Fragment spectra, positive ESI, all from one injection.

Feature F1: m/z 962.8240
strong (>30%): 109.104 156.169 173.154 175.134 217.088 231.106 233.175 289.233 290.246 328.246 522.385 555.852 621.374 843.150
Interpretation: Ion formula probably C62H108NO6+. This scan alone may not settle the call. Eluted at 8.1 min.

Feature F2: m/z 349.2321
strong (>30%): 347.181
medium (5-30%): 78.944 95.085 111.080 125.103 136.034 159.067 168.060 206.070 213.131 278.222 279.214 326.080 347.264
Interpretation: Ion formula probably C19H34NaO4+. Another ion of the same compound would help confirm this. Eluted at 4.7 min.

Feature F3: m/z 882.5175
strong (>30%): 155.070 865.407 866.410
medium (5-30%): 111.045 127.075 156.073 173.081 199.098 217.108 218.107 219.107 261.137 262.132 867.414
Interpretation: Ion formula probably C46H76NO15+. Confidence 0.51. Eluted at 5.3 min.
Peak formulas, by exact mass: 111.045 = C6H7O2+; 127.075 = C7H11O2+; 155.070 = C8H11O3+; 173.081 = C8H13O4+; 217.108 = C10H17O5+

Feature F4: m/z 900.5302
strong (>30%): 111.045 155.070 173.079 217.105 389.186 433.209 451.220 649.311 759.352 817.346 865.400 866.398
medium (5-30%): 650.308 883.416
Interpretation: Ion formula probably C46H78NO16+. Confidence 0.58. Eluted at 4.6 min.
Peak formulas, by exact mass: 111.045 = C6H7O2+; 155.070 = C8H11O3+; 173.079 = C8H13O4+; 217.105 = C10H17O5+; 389.186 = C29H25O+

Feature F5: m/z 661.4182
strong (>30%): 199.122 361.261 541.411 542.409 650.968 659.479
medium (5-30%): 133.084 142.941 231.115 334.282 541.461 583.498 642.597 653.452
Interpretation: Ion formula probably C31H65O12S+. Another ion of the same compound would help confirm this. Eluted at 8.2 min.

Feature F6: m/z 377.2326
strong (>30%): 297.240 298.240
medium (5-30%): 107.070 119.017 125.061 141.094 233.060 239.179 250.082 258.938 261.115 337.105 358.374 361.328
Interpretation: Ion formula probably C20H34NaO5+. Another ion of the same compound would help confirm this. Confidence 0.76. Eluted at 6.2 min.
Peak formulas, by exact mass: 107.070 = C4H11O3+; 239.179 = C18H23+

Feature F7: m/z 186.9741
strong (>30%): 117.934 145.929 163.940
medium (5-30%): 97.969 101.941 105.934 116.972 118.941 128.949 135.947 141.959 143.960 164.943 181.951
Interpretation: Reads as inorganic or metal-containing ion. Confidence 0.80. Eluted at 0.8 min.

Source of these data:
Organism: Homo sapiens
Instrument: maXis
Material: skin swab
Title: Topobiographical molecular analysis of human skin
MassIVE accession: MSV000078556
